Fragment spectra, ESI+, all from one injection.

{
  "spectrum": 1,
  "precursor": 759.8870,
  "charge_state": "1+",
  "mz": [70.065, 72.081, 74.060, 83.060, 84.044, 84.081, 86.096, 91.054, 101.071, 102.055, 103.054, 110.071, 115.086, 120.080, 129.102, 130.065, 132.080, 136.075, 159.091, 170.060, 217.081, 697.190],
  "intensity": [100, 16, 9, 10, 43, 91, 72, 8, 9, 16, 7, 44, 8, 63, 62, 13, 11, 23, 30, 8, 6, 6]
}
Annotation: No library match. Formula: undetermined. By mass alone: 159.091 C10H11N2+, 136.075 C8H10NO+, 132.080 C9H10N+, 130.065 C9H8N+, 129.102 C6H13N2O+, 120.080 C8H10N+, 115.086 C5H11N2O+, 110.071 C5H8N3+, 103.054 C8H7+, 102.055 C4H8NO2+, 101.071 C4H9N2O+, 91.054 C7H7+, 86.096 C5H12N+, 84.081 C5H10N+, 84.044 C4H6NO+, 83.060 C4H7N2+, 74.060 C3H8NO+, 72.081 C4H10N+, 70.065 C4H8N+. Retention time: 472 s. Energy setting: 35.

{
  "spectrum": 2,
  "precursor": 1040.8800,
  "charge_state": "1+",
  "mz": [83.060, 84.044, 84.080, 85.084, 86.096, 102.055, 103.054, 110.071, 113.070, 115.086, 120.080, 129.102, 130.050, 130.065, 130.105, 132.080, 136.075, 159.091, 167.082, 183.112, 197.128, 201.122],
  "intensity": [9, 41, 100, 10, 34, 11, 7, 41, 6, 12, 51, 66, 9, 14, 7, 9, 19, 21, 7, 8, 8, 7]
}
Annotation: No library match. Formula: undetermined. By mass alone: 159.091 C10H11N2+, 136.075 C8H10NO+, 132.080 C9H10N+, 130.065 C9H8N+, 130.050 C5H8NO3+, 129.102 C6H13N2O+, 120.080 C8H10N+, 115.086 C5H11N2O+, 113.070 C5H9N2O+, 110.071 C5H8N3+, 103.054 C8H7+, 102.055 C4H8NO2+, 86.096 C5H12N+, 84.080 C5H10N+, 84.044 C4H6NO+, 83.060 C4H7N2+. Retention time: 472 s. Energy setting: 35.

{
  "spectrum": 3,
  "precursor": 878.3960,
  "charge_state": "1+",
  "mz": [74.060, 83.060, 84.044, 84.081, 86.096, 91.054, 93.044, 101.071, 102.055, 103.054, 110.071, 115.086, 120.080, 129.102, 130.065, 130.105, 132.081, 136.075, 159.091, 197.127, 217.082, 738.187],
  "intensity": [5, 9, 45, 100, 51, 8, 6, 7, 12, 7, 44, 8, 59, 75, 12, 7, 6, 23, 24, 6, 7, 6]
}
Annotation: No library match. Formula: undetermined. By mass alone: 159.091 C10H11N2+, 136.075 C8H10NO+, 132.081 C9H10N+, 130.065 C9H8N+, 129.102 C6H13N2O+, 120.080 C8H10N+, 115.086 C5H11N2O+, 110.071 C5H8N3+, 103.054 C8H7+, 102.055 C4H8NO2+, 101.071 C4H9N2O+, 93.044 C5H5N2+, 91.054 C7H7+, 86.096 C5H12N+, 84.081 C5H10N+, 84.044 C4H6NO+, 83.060 C4H7N2+, 74.060 C3H8NO+. Retention time: 473 s. Energy setting: 35.

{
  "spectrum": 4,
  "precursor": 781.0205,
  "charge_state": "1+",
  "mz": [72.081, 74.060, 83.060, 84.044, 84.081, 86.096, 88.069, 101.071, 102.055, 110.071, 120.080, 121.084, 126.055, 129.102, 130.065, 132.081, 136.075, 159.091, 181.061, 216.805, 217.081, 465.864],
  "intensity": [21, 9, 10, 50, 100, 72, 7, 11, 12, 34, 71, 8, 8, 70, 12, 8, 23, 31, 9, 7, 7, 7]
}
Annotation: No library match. Formula: undetermined. By mass alone: 159.091 C10H11N2+, 136.075 C8H10NO+, 132.081 C9H10N+, 130.065 C9H8N+, 129.102 C6H13N2O+, 126.055 C6H8NO2+, 120.080 C8H10N+, 110.071 C5H8N3+, 102.055 C4H8NO2+, 101.071 C4H9N2O+, 86.096 C5H12N+, 84.081 C5H10N+, 84.044 C4H6NO+, 83.060 C4H7N2+, 74.060 C3H8NO+, 72.081 C4H10N+. Retention time: 473 s. Energy setting: 35.

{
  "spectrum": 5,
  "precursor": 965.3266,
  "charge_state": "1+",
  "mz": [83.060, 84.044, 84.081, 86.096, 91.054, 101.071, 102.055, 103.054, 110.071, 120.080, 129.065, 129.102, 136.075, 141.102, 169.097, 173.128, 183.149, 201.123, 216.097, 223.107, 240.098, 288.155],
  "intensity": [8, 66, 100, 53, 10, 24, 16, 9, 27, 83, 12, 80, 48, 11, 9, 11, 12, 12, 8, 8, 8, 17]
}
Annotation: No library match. Formula: undetermined. By mass alone: 173.128 C8H17N2O2+, 169.097 C8H13N2O2+, 141.102 C7H13N2O+, 136.075 C8H10NO+, 129.102 C6H13N2O+, 129.065 C5H9N2O2+, 120.080 C8H10N+, 110.071 C5H8N3+, 103.054 C8H7+, 102.055 C4H8NO2+, 101.071 C4H9N2O+, 91.054 C7H7+, 86.096 C5H12N+, 84.081 C5H10N+, 84.044 C4H6NO+, 83.060 C4H7N2+. The spectrum may be mixed. Retention time: 473 s. Energy setting: 35.

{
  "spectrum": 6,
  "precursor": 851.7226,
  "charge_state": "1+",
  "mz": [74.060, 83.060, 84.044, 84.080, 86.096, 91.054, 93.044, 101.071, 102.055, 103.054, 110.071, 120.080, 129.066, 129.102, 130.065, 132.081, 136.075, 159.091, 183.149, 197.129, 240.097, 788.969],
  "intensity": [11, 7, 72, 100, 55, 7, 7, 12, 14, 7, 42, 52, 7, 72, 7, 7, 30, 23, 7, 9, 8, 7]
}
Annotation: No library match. Formula: undetermined. By mass alone: 159.091 C10H11N2+, 136.075 C8H10NO+, 132.081 C9H10N+, 130.065 C9H8N+, 129.102 C6H13N2O+, 129.066 C5H9N2O2+, 120.080 C8H10N+, 110.071 C5H8N3+, 103.054 C8H7+, 102.055 C4H8NO2+, 101.071 C4H9N2O+, 93.044 C5H5N2+, 91.054 C7H7+, 86.096 C5H12N+, 84.080 C5H10N+, 84.044 C4H6NO+, 83.060 C4H7N2+, 74.060 C3H8NO+. Retention time: 475 s. Energy setting: 35.

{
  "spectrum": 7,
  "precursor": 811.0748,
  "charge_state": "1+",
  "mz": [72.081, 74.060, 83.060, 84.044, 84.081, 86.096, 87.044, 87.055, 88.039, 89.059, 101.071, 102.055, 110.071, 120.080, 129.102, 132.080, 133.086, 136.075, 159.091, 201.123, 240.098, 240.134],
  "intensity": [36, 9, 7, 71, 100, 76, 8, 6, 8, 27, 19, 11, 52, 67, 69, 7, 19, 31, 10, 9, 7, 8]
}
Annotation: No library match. Formula: undetermined. By mass alone: 159.091 C10H11N2+, 136.075 C8H10NO+, 133.086 C6H13O3+, 132.080 C9H10N+, 129.102 C6H13N2O+, 120.080 C8H10N+, 110.071 C5H8N3+, 102.055 C4H8NO2+, 101.071 C4H9N2O+, 89.059 C4H9O2+, 88.039 C3H6NO2+, 87.055 C3H7N2O+, 87.044 C4H7O2+, 86.096 C5H12N+, 84.081 C5H10N+, 84.044 C4H6NO+, 83.060 C4H7N2+, 74.060 C3H8NO+, 72.081 C4H10N+. Retention time: 475 s. Energy setting: 35.

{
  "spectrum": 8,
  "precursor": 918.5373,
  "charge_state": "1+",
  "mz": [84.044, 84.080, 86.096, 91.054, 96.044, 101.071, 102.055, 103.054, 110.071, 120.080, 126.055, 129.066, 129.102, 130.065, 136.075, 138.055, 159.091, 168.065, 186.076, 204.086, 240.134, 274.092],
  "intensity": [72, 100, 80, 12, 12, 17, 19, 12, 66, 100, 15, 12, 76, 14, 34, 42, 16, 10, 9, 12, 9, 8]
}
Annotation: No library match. Formula: undetermined. By mass alone: 168.065 C8H10NO3+, 159.091 C10H11N2+, 138.055 C7H8NO2+, 136.075 C8H10NO+, 130.065 C9H8N+, 129.102 C6H13N2O+, 129.066 C5H9N2O2+, 126.055 C6H8NO2+, 120.080 C8H10N+, 110.071 C5H8N3+, 103.054 C8H7+, 102.055 C4H8NO2+, 101.071 C4H9N2O+, 96.044 C5H6NO+, 91.054 C7H7+, 86.096 C5H12N+, 84.080 C5H10N+, 84.044 C4H6NO+. Retention time: 476 s. Energy setting: 35.

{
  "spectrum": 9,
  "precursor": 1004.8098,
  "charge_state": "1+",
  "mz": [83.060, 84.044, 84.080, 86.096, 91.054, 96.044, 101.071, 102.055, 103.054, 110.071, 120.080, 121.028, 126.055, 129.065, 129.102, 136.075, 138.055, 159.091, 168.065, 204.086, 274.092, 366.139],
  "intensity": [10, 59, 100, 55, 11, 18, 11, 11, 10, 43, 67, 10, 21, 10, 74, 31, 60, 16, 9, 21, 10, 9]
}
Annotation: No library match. Formula: undetermined. By mass alone: 168.065 C8H10NO3+, 159.091 C10H11N2+, 138.055 C7H8NO2+, 136.075 C8H10NO+, 129.102 C6H13N2O+, 129.065 C5H9N2O2+, 126.055 C6H8NO2+, 121.028 C7H5O2+, 120.080 C8H10N+, 110.071 C5H8N3+, 103.054 C8H7+, 102.055 C4H8NO2+, 101.071 C4H9N2O+, 96.044 C5H6NO+, 91.054 C7H7+, 86.096 C5H12N+, 84.080 C5H10N+, 84.044 C4H6NO+, 83.060 C4H7N2+. Retention time: 476 s. Energy setting: 35.

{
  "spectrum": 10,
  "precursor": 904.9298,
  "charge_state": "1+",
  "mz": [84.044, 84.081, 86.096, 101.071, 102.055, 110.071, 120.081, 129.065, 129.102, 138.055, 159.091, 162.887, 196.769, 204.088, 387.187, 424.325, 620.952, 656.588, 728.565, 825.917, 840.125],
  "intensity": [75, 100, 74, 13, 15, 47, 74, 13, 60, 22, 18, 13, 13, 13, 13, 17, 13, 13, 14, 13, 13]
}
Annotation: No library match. Formula: undetermined. By mass alone: 159.091 C10H11N2+, 138.055 C7H8NO2+, 129.102 C6H13N2O+, 129.065 C5H9N2O2+, 120.081 C8H10N+, 110.071 C5H8N3+, 102.055 C4H8NO2+, 101.071 C4H9N2O+, 86.096 C5H12N+, 84.081 C5H10N+, 84.044 C4H6NO+. The spectrum may be mixed. Retention time: 477 s. Energy setting: 35.

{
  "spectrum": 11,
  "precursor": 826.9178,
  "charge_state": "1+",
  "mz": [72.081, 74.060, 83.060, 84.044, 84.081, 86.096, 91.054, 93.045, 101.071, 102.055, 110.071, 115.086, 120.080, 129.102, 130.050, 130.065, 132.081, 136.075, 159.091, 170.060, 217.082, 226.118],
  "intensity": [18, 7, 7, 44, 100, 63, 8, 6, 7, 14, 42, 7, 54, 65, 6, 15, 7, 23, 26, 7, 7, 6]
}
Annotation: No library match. Formula: undetermined. By mass alone: 159.091 C10H11N2+, 136.075 C8H10NO+, 132.081 C9H10N+, 130.065 C9H8N+, 130.050 C5H8NO3+, 129.102 C6H13N2O+, 120.080 C8H10N+, 115.086 C5H11N2O+, 110.071 C5H8N3+, 102.055 C4H8NO2+, 101.071 C4H9N2O+, 93.045 C5H5N2+, 91.054 C7H7+, 86.096 C5H12N+, 84.081 C5H10N+, 84.044 C4H6NO+, 83.060 C4H7N2+, 74.060 C3H8NO+, 72.081 C4H10N+. Retention time: 477 s. Energy setting: 35.

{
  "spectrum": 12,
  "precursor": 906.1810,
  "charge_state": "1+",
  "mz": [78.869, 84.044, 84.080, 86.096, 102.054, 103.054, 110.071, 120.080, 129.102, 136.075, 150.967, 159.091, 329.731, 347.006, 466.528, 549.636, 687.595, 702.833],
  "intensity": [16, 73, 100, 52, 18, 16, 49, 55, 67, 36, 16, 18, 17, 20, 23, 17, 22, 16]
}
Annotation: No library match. Formula: undetermined. By mass alone: 159.091 C10H11N2+, 136.075 C8H10NO+, 129.102 C6H13N2O+, 120.080 C8H10N+, 110.071 C5H8N3+, 103.054 C8H7+, 102.054 C4H8NO2+, 86.096 C5H12N+, 84.080 C5H10N+, 84.044 C4H6NO+. Retention time: 478 s. Energy setting: 35.

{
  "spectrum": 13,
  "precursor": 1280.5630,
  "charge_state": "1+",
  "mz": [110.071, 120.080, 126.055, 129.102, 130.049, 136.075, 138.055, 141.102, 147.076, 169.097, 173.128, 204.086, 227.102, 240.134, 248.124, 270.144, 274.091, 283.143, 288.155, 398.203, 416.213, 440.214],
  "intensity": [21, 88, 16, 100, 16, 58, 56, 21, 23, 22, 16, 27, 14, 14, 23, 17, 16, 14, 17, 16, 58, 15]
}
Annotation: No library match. Formula: undetermined. By mass alone: 173.128 C8H17N2O2+, 169.097 C8H13N2O2+, 147.076 C5H11N2O3+, 141.102 C7H13N2O+, 138.055 C7H8NO2+, 136.075 C8H10NO+, 130.049 C5H8NO3+, 129.102 C6H13N2O+, 126.055 C6H8NO2+, 120.080 C8H10N+, 110.071 C5H8N3+. Retention time: 478 s. Energy setting: 35.

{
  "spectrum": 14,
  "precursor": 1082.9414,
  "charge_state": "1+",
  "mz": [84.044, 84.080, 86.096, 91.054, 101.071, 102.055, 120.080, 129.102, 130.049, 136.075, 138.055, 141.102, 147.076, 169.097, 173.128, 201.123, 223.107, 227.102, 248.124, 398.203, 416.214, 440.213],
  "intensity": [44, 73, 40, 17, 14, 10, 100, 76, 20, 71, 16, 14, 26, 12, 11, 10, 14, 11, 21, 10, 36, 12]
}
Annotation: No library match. Formula: undetermined. By mass alone: 173.128 C8H17N2O2+, 169.097 C8H13N2O2+, 147.076 C5H11N2O3+, 141.102 C7H13N2O+, 138.055 C7H8NO2+, 136.075 C8H10NO+, 130.049 C5H8NO3+, 129.102 C6H13N2O+, 120.080 C8H10N+, 102.055 C4H8NO2+, 101.071 C4H9N2O+, 91.054 C7H7+, 86.096 C5H12N+, 84.080 C5H10N+, 84.044 C4H6NO+. The spectrum may be mixed. Retention time: 478 s. Energy setting: 35.

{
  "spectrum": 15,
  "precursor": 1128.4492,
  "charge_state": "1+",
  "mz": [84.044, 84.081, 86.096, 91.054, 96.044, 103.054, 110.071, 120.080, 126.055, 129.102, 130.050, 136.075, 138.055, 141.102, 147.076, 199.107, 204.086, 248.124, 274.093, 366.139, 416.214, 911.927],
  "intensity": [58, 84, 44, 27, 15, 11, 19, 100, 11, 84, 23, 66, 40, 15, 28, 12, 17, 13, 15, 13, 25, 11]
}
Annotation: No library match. Formula: undetermined. By mass alone: 147.076 C5H11N2O3+, 141.102 C7H13N2O+, 138.055 C7H8NO2+, 136.075 C8H10NO+, 130.050 C5H8NO3+, 129.102 C6H13N2O+, 126.055 C6H8NO2+, 120.080 C8H10N+, 110.071 C5H8N3+, 103.054 C8H7+, 96.044 C5H6NO+, 91.054 C7H7+, 86.096 C5H12N+, 84.081 C5H10N+, 84.044 C4H6NO+. Retention time: 478 s. Energy setting: 35.

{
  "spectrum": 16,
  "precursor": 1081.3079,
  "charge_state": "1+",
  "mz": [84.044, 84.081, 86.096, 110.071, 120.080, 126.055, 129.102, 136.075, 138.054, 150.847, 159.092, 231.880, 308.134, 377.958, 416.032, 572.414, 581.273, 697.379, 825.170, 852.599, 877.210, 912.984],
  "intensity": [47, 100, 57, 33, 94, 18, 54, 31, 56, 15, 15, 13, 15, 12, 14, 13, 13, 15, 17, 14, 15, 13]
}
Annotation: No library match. Formula: undetermined. By mass alone: 159.092 C10H11N2+, 138.054 C7H8NO2+, 136.075 C8H10NO+, 129.102 C6H13N2O+, 126.055 C6H8NO2+, 120.080 C8H10N+, 110.071 C5H8N3+, 86.096 C5H12N+, 84.081 C5H10N+, 84.044 C4H6NO+. Retention time: 479 s. Energy setting: 35.

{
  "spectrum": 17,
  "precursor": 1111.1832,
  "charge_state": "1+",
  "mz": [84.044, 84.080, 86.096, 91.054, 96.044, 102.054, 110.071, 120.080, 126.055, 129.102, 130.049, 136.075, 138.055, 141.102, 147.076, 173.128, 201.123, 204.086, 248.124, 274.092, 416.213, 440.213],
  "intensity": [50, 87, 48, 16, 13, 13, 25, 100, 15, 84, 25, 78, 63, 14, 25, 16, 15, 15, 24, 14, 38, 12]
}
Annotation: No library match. Formula: undetermined. By mass alone: 173.128 C8H17N2O2+, 147.076 C5H11N2O3+, 141.102 C7H13N2O+, 138.055 C7H8NO2+, 136.075 C8H10NO+, 130.049 C5H8NO3+, 129.102 C6H13N2O+, 126.055 C6H8NO2+, 120.080 C8H10N+, 110.071 C5H8N3+, 102.054 C4H8NO2+, 96.044 C5H6NO+, 91.054 C7H7+, 86.096 C5H12N+, 84.080 C5H10N+, 84.044 C4H6NO+. Retention time: 479 s. Energy setting: 35.

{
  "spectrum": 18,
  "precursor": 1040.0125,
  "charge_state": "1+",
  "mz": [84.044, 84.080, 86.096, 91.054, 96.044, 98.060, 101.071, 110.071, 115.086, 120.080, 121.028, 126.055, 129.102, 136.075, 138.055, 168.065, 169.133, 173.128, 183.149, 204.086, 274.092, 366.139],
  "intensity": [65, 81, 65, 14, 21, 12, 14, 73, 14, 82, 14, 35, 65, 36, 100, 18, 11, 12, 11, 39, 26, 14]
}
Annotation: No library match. Formula: undetermined. By mass alone: 173.128 C8H17N2O2+, 169.133 C9H17N2O+, 168.065 C8H10NO3+, 138.055 C7H8NO2+, 136.075 C8H10NO+, 129.102 C6H13N2O+, 126.055 C6H8NO2+, 120.080 C8H10N+, 115.086 C5H11N2O+, 110.071 C5H8N3+, 101.071 C4H9N2O+, 98.060 C5H8NO+, 96.044 C5H6NO+, 91.054 C7H7+, 86.096 C5H12N+, 84.080 C5H10N+, 84.044 C4H6NO+. Retention time: 480 s. Energy setting: 35.

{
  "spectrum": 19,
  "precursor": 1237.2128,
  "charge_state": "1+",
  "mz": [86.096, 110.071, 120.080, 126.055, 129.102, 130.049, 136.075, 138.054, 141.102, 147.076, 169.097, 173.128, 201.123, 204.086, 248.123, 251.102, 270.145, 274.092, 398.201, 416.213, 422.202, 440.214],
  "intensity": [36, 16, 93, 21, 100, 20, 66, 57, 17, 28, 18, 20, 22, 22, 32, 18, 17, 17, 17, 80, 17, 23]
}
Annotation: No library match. Formula: undetermined. By mass alone: 173.128 C8H17N2O2+, 169.097 C8H13N2O2+, 147.076 C5H11N2O3+, 141.102 C7H13N2O+, 138.054 C7H8NO2+, 136.075 C8H10NO+, 130.049 C5H8NO3+, 129.102 C6H13N2O+, 126.055 C6H8NO2+, 120.080 C8H10N+, 110.071 C5H8N3+, 86.096 C5H12N+. Retention time: 480 s. Energy setting: 35.

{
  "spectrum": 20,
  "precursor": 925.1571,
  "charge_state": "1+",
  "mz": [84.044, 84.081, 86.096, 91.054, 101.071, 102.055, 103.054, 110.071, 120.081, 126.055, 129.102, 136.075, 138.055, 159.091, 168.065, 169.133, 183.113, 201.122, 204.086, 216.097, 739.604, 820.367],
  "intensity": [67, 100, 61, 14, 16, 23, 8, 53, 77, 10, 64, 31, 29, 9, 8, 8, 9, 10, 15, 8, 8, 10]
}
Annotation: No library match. Formula: undetermined. By mass alone: 169.133 C9H17N2O+, 168.065 C8H10NO3+, 159.091 C10H11N2+, 138.055 C7H8NO2+, 136.075 C8H10NO+, 129.102 C6H13N2O+, 126.055 C6H8NO2+, 120.081 C8H10N+, 110.071 C5H8N3+, 103.054 C8H7+, 102.055 C4H8NO2+, 101.071 C4H9N2O+, 91.054 C7H7+, 86.096 C5H12N+, 84.081 C5H10N+, 84.044 C4H6NO+. Retention time: 480 s. Energy setting: 35.

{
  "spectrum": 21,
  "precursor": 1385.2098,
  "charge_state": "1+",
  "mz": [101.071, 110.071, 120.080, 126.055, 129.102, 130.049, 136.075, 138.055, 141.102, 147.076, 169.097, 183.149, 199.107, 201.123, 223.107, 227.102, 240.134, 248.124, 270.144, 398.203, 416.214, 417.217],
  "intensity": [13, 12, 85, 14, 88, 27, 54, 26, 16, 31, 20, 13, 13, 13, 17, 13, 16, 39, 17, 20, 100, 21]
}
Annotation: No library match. Formula: undetermined. By mass alone: 169.097 C8H13N2O2+, 147.076 C5H11N2O3+, 141.102 C7H13N2O+, 138.055 C7H8NO2+, 136.075 C8H10NO+, 130.049 C5H8NO3+, 129.102 C6H13N2O+, 126.055 C6H8NO2+, 120.080 C8H10N+, 110.071 C5H8N3+, 101.071 C4H9N2O+. Retention time: 481 s. Energy setting: 35.

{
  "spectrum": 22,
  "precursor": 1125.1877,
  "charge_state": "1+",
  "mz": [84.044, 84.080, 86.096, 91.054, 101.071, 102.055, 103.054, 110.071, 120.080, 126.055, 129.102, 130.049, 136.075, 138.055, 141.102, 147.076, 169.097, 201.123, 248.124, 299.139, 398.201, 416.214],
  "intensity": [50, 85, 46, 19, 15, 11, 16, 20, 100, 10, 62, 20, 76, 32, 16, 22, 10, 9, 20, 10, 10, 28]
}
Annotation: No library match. Formula: undetermined. By mass alone: 169.097 C8H13N2O2+, 147.076 C5H11N2O3+, 141.102 C7H13N2O+, 138.055 C7H8NO2+, 136.075 C8H10NO+, 130.049 C5H8NO3+, 129.102 C6H13N2O+, 126.055 C6H8NO2+, 120.080 C8H10N+, 110.071 C5H8N3+, 103.054 C8H7+, 102.055 C4H8NO2+, 101.071 C4H9N2O+, 91.054 C7H7+, 86.096 C5H12N+, 84.080 C5H10N+, 84.044 C4H6NO+. Retention time: 481 s. Energy setting: 35.

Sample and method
Species: Homo sapiens
Instrument: Thermo Orbitrap Fusion Lumos Tribrid
Run details: method: reversed-phase positive; clinical group: leukemia, short-term responder to CD19 CAR T therapy; treatment: CD19 CAR T cell therapy; time: day 28 after CAR T infusion; material: bone marrow serum; sample source: Bone marrow serum
Study: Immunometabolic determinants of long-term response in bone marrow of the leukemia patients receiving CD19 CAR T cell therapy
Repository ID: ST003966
